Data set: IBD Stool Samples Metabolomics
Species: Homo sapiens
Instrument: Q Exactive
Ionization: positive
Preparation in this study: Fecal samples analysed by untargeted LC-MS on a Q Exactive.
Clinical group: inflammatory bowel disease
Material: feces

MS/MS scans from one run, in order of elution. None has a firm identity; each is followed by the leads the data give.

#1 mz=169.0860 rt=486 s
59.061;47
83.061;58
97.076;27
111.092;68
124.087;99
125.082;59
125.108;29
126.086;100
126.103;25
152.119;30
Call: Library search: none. No confident formula. Low-mass fragments fit 124.087 C6H10N3+, 111.092 C6H11N2+, 97.076 C5H9N2+, 59.061 C2H7N2+.

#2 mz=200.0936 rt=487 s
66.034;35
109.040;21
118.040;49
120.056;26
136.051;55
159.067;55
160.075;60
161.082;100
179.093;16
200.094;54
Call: Best ion formula, uncertain: C10H10N5+. The call may need more than this one scan. (p = 0.78).
Peak assignments: 200.094 C10H10N5+ (precursor); 161.082 C8H9N4+ loss of C2HN; 160.075 C8H8N4+•; 159.067 C8H7N4+ loss of C2H3N; 120.056 C6H6N3+ loss of C4H4N2; 118.040 C6H4N3+ loss of C4H6N2; 66.034 C4H4N+ loss of C6H6N4

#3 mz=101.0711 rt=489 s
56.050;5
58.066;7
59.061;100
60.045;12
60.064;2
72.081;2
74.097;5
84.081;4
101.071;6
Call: Ion C4H9N2O+, likely [M+H]+ of C4H8N2O; structure open. (p = 0.81).
Peak assignments: 101.071 C4H9N2O+ (precursor); 60.045 C2H6NO+ loss of C2H3N; 59.061 C2H7N2+ loss of C2H2O; 58.066 C3H8N+ loss of HNCO; 56.050 C3H6N+ loss of CH3NO

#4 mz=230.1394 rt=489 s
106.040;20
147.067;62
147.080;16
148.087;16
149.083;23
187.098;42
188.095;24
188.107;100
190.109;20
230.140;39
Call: Best ion formula, uncertain: C12H16N5+. This scan alone may not settle the call. (p = 0.69).
Peak assignments: 230.140 C12H16N5+ (precursor); 188.107 C10H12N4+•; 187.098 C10H11N4+ loss of C2H5N; 149.083 C7H9N4+ loss of C5H7N; 148.087 C8H10N3+ loss of C4H6N2; 147.080 C8H9N3+•; 147.067 C7H7N4+ loss of C5H9N; 106.040 C5H4N3+ loss of C7H12N2

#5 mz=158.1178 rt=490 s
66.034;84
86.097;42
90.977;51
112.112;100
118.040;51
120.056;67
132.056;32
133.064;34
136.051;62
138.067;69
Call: Ion C8H16NO2+, likely [M+H]+ of C8H15NO2; structure open. Much of the strong signal is not assigned to this ion.

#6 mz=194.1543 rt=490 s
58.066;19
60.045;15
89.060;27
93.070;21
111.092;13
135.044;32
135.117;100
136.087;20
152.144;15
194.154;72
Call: Ion C12H20NO+, likely [M+H]+ of C12H19NO; structure open. This scan alone may not settle the call. (p = 0.79).
Peak assignments: 194.154 C12H20NO+ (precursor); 152.144 C10H18N+ loss of C2H2O; 135.117 C10H15+ loss of C2H5NO; 93.070 C7H9+ loss of C5H11NO; 60.045 C2H6NO+ loss of C10H14; 58.066 C3H8N+ loss of C9H12O

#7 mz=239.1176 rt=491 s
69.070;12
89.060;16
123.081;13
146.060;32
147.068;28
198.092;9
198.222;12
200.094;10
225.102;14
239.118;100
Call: Best ion formula, uncertain: C15H15N2O+. This scan alone may not settle the call. (p = 0.73).
Peak assignments: 239.118 C15H15N2O+ (precursor); 225.102 C14H13N2O+ loss of CH2; 198.092 C13H12NO+ loss of C2H3N; 147.068 C9H9NO+•; 146.060 C9H8NO+ loss of C6H7N; 123.081 C8H11O+ loss of C7H4N2; 69.070 C5H9+ loss of C10H6N2O

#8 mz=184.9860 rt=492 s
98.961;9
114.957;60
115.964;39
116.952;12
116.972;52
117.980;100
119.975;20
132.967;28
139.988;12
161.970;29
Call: Reads as inorganic or metal-containing ion. This scan alone may not settle the call. (p = 0.78)

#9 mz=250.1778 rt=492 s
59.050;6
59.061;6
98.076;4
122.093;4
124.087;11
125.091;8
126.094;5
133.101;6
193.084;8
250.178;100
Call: Composition C13H25NNaO2+; not identified further. This ion alone may not settle the call.

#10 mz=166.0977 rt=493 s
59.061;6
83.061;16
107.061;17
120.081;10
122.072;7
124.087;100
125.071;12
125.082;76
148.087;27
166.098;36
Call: Ion C8H12N3O+, likely [M+H]+ of C8H11N3O; structure open. (p = 0.88).
Peak assignments: 166.098 C8H12N3O+ (precursor); 148.087 C8H10N3+ loss of H2O; 125.071 C6H9N2O+ loss of C2H3N; 124.087 C6H10N3+ loss of C2H2O; 122.072 C6H8N3+ loss of C2H4O; 107.061 C6H7N2+ loss of C2H5NO; 83.061 C4H7N2+ loss of C4H5NO; 59.061 C2H7N2+ loss of C6H5NO
Ranked candidates for C8H11N3O [M+H]+: N-(2,5-dimethylpyrimidin-4-yl)acetamide, CC(=O)Nc1nc(C)ncc1C (in silico), p=9%; CC(=O)Nc1cnc(C)nc1C (in silico), p=4%; CC(=O)Nc1nc(C)cnc1C (in silico), p=4%; something else, p=83%

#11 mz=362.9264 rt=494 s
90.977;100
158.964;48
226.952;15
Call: Reads as salt cluster ion (C5H5O10Na6+). (p = 0.94)

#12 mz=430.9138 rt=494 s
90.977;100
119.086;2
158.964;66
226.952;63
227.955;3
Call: Reads as salt cluster ion (C6H6O12Na7+). (p = 0.84)

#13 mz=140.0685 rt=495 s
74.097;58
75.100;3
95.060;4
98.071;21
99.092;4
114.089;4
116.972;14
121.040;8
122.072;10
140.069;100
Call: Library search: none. No confident formula. Low-mass fragments fit 98.071 C4H8N3+, 95.060 C5H7N2+.

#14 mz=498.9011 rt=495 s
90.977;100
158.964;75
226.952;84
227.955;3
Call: Reads as salt cluster ion (C7H3O10F6Na6+). (p = 0.96)

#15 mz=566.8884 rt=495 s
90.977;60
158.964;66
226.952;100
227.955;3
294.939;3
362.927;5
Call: Reads as inorganic or metal-containing ion. (p = 0.80)
